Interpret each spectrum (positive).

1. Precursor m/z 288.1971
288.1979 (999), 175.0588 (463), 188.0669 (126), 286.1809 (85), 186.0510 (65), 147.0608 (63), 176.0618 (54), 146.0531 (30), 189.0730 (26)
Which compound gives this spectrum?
Tentative composition C18H26NO2+. This scan alone may not settle the call. Observed at 4.8 min.

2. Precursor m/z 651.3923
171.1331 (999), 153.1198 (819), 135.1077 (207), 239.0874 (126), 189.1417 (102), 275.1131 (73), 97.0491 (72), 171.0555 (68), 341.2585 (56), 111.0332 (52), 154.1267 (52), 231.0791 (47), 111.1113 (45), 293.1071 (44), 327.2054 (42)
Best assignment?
Ion formula C32H59O13+; adduct and structure open. This scan alone may not settle the call. Some main peaks are unassigned, so the spectrum may be mixed. Observed at 4.8 min.

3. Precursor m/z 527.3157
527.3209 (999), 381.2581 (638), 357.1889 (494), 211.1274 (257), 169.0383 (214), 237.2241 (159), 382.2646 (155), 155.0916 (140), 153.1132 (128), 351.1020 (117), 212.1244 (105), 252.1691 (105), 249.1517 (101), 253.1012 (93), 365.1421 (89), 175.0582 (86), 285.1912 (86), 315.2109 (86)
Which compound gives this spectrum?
Likely Rha-C10-C10, CCCCCCCC(CC(=O)O)OC(=O)CC(CCCCCCC)OC1OC(C)C(O)C(O)C1O or a close isomer (C26H48O9, [M+Na]+). Observed at 4.8 min.
Assigned peaks: m/z 237.2241 C16H29O+; m/z 315.2109 C15H32NaO5+; m/z 381.2581 C20H38NaO5+; m/z 527.3209 C26H48NaO9+ precursor
Possible structures for C26H48O9 [M+Na]+ (probability): Rha-C10-C10, CCCCCCCC(CC(=O)O)OC(=O)CC(CCCCCCC)OC1OC(C)C(O)C(O)C1O (0.79); other (0.21)

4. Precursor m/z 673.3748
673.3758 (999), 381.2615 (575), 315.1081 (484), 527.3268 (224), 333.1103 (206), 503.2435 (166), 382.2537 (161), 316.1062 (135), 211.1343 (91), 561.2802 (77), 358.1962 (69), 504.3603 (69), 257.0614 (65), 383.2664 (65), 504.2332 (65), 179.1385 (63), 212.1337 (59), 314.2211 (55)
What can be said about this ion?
Tentative composition C32H58NaO13+. Observed at 4.8 min.
Assigned peaks: m/z 179.1385 C10H20NaO+; m/z 211.1343 C12H19O3+; m/z 527.3268 C28H47O9+; m/z 673.3758 C32H58NaO13+ precursor
Possible structures for C32H58O13 [M+Na]+ (probability): Rha-Rha-C10-C10, CCCCCCCC(CC(=O)O)OC(=O)CC(CCCCCCC)OC1OC(C)C(O)C(O)C1OC1OC(C)C(O)C(O)C1O (0.38); CCCCCCCC(CC(=O)O)OC(=O)CC(CCCCCCC)OC1OC(C)C(O)C(OC2OC(C)C(O)C(O)C2O)C1O (0.06); CCCCCC(C)C(CC(=O)O)OC(=O)CC(OC1OC(C)C(O)C(O)C1OC1OC(C)C(O)C(O)C1O)C(C)CCCCC (0.04); other (0.52)

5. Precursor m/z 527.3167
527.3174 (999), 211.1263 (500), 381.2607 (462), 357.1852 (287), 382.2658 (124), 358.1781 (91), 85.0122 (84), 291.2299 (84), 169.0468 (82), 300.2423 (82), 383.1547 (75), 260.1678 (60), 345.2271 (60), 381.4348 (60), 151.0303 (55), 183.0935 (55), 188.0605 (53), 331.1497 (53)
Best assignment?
Tentative composition C26H48NaO9+. Observed at 5.0 min.

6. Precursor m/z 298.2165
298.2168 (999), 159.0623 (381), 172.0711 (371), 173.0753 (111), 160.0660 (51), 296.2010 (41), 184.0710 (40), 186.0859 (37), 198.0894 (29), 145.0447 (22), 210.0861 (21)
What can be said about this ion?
Ion formula C20H28NO+; adduct and structure open. Observed at 4.8 min.

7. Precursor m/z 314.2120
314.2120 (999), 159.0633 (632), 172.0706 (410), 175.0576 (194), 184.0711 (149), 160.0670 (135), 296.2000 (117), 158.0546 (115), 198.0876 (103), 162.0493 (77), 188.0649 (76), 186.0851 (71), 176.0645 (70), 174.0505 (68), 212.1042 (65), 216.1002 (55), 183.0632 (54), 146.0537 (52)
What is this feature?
Tentative composition C20H28NO2+. This scan alone may not settle the call. Some main peaks are unassigned, so the spectrum may be mixed. Observed at 4.8 min.

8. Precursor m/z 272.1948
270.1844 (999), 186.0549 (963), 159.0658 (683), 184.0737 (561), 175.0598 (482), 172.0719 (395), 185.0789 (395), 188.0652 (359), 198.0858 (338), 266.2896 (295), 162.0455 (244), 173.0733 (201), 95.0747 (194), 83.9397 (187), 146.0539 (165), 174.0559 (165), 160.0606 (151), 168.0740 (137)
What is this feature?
Reads as magnesium adduct ion (MgC13H27N3Na+). Observed at 4.7 min.

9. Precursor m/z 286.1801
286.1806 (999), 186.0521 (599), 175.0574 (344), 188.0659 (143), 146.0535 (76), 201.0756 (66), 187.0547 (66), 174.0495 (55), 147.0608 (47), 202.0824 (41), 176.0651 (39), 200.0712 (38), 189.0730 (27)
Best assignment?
Reads as calcium adduct ion (CaC15H29NNa+). Observed at 4.9 min.

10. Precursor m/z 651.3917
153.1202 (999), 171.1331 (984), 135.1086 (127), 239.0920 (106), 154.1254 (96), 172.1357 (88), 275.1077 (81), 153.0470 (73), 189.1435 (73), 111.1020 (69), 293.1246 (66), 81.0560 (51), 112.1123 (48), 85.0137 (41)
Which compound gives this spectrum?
Tentative composition C32H59O13+. This scan alone may not settle the call. Some main peaks are unassigned, so the spectrum may be mixed. Observed at 4.8 min.

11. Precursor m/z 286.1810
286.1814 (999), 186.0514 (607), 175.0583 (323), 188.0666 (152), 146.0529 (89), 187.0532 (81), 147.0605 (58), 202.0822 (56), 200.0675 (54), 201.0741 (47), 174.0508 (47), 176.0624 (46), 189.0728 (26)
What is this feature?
Reads as calcium adduct ion (CaC15H29NNa+). Observed at 4.9 min.

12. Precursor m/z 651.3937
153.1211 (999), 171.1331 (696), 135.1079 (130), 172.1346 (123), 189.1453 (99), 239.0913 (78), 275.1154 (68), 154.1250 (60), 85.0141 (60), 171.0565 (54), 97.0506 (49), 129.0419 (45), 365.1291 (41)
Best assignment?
Tentative composition C32H59O13+. This scan alone may not settle the call. Some main peaks are unassigned, so the spectrum may be mixed. Observed at 4.9 min.

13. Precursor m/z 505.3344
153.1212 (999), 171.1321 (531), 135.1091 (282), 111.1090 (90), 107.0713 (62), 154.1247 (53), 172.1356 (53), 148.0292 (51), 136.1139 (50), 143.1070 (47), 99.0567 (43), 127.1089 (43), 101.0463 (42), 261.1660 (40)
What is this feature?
Tentative composition C26H49O9+. This scan alone may not settle the call. Some main peaks are unassigned, so the spectrum may be mixed. Observed at 5.0 min.

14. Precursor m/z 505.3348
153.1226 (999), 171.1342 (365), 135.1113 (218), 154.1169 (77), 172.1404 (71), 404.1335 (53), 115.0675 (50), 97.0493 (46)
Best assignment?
Ion formula C26H49O9+; adduct and structure open. This scan alone may not settle the call. Some main peaks are unassigned, so the spectrum may be mixed. Observed at 5.0 min.

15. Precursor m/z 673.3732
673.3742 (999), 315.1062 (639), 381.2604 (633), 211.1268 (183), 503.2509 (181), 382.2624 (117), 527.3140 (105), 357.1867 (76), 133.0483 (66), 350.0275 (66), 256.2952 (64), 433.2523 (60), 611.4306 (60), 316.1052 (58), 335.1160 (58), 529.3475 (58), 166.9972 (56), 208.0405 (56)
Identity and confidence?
Tentatively Rha-Rha-C10-C10, CCCCCCCC(CC(=O)O)OC(=O)CC(CCCCCCC)OC1OC(C)C(O)C(O)C1OC1OC(C)C(O)C(O)C1O or a related isomer (C32H58O13, [M+Na]+). Likely class: Fatty Acyls. Observed at 4.8 min.
Assigned peaks: m/z 133.0483 C5H9O4+; m/z 433.2523 C23H38NaO6+; m/z 527.3140 C26H48NaO9+; m/z 673.3742 C32H58NaO13+ precursor
Possible structures for C32H58O13 [M+Na]+ (probability): Rha-Rha-C10-C10, CCCCCCCC(CC(=O)O)OC(=O)CC(CCCCCCC)OC1OC(C)C(O)C(O)C1OC1OC(C)C(O)C(O)C1O (0.63); CCCCCCCC(CC(=O)O)OC(=O)CC(CCCCCCC)OC1OC(C)C(O)C(OC2OC(C)C(O)C(O)C2O)C1O (0.06); CCCCCCCC(CC(=O)O)OC(=O)CC(CCCCCCC)OC1(OC2OC(C)C(O)C(O)C2O)COC(C)C(O)C1O (0.05); CCCCCC(C)C(CC(=O)O)OC(=O)CC(OC1OC(C)C(O)C(O)C1OC1OC(C)C(O)C(O)C1O)C(C)CCCCC (0.04); other (0.22)

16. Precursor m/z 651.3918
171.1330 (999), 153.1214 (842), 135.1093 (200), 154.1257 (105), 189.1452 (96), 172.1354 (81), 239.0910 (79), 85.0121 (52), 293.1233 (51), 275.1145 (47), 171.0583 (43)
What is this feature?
Tentative composition C32H59O13+. This scan alone may not settle the call. Some main peaks are unassigned, so the spectrum may be mixed. Observed at 5.0 min.

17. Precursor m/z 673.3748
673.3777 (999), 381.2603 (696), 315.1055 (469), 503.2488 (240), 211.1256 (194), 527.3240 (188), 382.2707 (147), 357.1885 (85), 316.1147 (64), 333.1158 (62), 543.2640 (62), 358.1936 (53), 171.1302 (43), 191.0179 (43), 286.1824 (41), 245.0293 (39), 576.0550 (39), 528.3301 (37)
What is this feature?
Tentatively Rha-Rha-C10-C10, CCCCCCCC(CC(=O)O)OC(=O)CC(CCCCCCC)OC1OC(C)C(O)C(O)C1OC1OC(C)C(O)C(O)C1O or a related isomer (C32H58O13, [M+Na]+). Likely class: Fatty Acyls. Observed at 5.0 min.
Possible structures for C32H58O13 [M+Na]+ (probability): Rha-Rha-C10-C10, CCCCCCCC(CC(=O)O)OC(=O)CC(CCCCCCC)OC1OC(C)C(O)C(O)C1OC1OC(C)C(O)C(O)C1O (0.63); CCCCCCCC(CC(=O)O)OC(=O)CC(CCCCCCC)OC1OC(C)C(O)C(OC2OC(C)C(O)C(O)C2O)C1O (0.06); CCCCCCCC(CC(=O)O)OC(=O)CC(CCCCCCC)OC1(OC2OC(C)C(O)C(O)C2O)COC(C)C(O)C1O (0.05); CCCCCC(C)C(CC(=O)O)OC(=O)CC(OC1OC(C)C(O)C(O)C1OC1OC(C)C(O)C(O)C1O)C(C)CCCCC (0.04); other (0.22)

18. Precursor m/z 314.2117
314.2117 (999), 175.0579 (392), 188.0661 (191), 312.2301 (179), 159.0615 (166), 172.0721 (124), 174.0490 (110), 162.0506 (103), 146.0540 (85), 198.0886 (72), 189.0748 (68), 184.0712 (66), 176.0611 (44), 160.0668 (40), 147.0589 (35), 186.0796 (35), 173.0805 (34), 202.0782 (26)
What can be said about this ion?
Tentative composition C20H28NO2+. This scan alone may not settle the call. Some main peaks are unassigned, so the spectrum may be mixed. Observed at 4.9 min.

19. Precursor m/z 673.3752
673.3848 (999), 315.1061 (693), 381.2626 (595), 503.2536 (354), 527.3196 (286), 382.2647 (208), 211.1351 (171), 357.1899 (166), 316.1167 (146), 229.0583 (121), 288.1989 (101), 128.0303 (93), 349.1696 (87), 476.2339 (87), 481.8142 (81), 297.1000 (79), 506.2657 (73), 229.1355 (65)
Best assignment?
Tentatively Rha-Rha-C10-C10, CCCCCCCC(CC(=O)O)OC(=O)CC(CCCCCCC)OC1OC(C)C(O)C(O)C1OC1OC(C)C(O)C(O)C1O or a related isomer (C32H58O13, [M+Na]+). Likely class: Fatty Acyls. Observed at 4.7 min.
Assigned peaks: m/z 211.1351 C12H19O3+; m/z 297.1000 C14H17O7+; m/z 503.2536 C24H39O11+; m/z 527.3196 C26H48NaO9+; m/z 673.3848 C32H58NaO13+ precursor
Possible structures for C32H58O13 [M+Na]+ (probability): Rha-Rha-C10-C10, CCCCCCCC(CC(=O)O)OC(=O)CC(CCCCCCC)OC1OC(C)C(O)C(O)C1OC1OC(C)C(O)C(O)C1O (0.63); CCCCCCCC(CC(=O)O)OC(=O)CC(CCCCCCC)OC1OC(C)C(O)C(OC2OC(C)C(O)C(O)C2O)C1O (0.06); CCCCCCCC(CC(=O)O)OC(=O)CC(CCCCCCC)OC1(OC2OC(C)C(O)C(O)C2O)COC(C)C(O)C1O (0.05); CCCCCC(C)C(CC(=O)O)OC(=O)CC(OC1OC(C)C(O)C(O)C1OC1OC(C)C(O)C(O)C1O)C(C)CCCCC (0.04); other (0.22)

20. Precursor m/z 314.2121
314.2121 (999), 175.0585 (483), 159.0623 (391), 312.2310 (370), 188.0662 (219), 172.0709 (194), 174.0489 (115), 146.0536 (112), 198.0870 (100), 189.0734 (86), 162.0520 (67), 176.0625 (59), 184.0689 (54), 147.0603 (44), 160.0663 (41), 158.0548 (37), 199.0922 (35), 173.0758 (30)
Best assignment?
Tentative composition C20H28NO2+. This scan alone may not settle the call. Some main peaks are unassigned, so the spectrum may be mixed. Observed at 5.0 min.

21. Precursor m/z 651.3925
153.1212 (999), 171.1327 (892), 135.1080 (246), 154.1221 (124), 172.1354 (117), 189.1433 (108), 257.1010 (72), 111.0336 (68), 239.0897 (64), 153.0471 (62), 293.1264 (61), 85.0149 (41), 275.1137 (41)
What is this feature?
Tentative composition C32H59O13+. This scan alone may not settle the call. Some main peaks are unassigned, so the spectrum may be mixed. Observed at 4.9 min.

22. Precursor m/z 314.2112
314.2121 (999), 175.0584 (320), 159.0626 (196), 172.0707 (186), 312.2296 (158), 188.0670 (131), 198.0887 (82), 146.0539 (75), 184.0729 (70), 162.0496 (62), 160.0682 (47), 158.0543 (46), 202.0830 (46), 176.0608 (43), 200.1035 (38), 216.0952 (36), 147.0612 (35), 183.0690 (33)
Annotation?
Tentative composition C20H28NO2+. This scan alone may not settle the call. Observed at 4.8 min.

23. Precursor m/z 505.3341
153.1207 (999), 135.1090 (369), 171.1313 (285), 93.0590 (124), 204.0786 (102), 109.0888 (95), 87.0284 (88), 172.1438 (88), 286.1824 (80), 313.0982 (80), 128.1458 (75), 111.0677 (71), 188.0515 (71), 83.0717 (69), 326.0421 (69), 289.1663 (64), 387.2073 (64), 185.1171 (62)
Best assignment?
Tentative composition C26H49O9+. This scan alone may not settle the call. Some main peaks are unassigned, so the spectrum may be mixed. Observed at 4.8 min.

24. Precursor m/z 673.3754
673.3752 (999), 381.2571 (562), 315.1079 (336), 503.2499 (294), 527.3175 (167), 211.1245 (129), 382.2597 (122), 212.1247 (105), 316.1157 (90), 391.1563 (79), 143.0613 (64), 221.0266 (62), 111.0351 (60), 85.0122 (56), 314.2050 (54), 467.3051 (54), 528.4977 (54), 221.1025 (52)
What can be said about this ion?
Tentative composition C32H58NaO13+. Observed at 5.0 min.
Assigned peaks: m/z 221.1025 C9H17O6+; m/z 381.2571 C20H38NaO5+; m/z 467.3051 C26H43O7+; m/z 527.3175 C26H48NaO9+; m/z 673.3752 C32H58NaO13+ precursor
Possible structures for C32H58O13 [M+Na]+ (probability): Rha-Rha-C10-C10, CCCCCCCC(CC(=O)O)OC(=O)CC(CCCCCCC)OC1OC(C)C(O)C(O)C1OC1OC(C)C(O)C(O)C1O (0.38); CCCCCCCC(CC(=O)O)OC(=O)CC(CCCCCCC)OC1OC(C)C(O)C(OC2OC(C)C(O)C(O)C2O)C1O (0.03); other (0.59)

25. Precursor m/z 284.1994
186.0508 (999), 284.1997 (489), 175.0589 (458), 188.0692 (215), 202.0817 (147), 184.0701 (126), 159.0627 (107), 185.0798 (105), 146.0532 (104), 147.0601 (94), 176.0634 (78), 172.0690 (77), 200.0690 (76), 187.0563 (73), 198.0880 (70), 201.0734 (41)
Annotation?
Tentative composition C19H26NO+. This scan alone may not settle the call. Some main peaks are unassigned, so the spectrum may be mixed. Observed at 4.7 min.

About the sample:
Source: Pseudomonas aeruginosa
Mass spectrometer: microTOF LC
Study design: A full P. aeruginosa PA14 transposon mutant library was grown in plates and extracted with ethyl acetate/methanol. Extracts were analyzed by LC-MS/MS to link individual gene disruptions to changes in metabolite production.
Strain: PA14
Genotype: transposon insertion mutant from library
Extract: ethyl acetate/methanol
Title: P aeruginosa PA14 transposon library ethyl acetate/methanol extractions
Keywords: proteomics
MassIVE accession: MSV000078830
